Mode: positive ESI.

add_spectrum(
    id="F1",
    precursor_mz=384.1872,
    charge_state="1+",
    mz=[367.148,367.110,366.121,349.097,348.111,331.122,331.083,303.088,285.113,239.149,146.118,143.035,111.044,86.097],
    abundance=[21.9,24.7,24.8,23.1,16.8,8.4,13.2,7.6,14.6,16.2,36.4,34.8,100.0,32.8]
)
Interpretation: Peaks explained: 239.149 C10H23O6+, 143.035 C6H7O4+, 111.044 C6H7O2+. Tentative composition C15H30NO10+. RT 139 s.

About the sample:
Source given for the study: environmental samples
MS platform: Q Exactive
Sample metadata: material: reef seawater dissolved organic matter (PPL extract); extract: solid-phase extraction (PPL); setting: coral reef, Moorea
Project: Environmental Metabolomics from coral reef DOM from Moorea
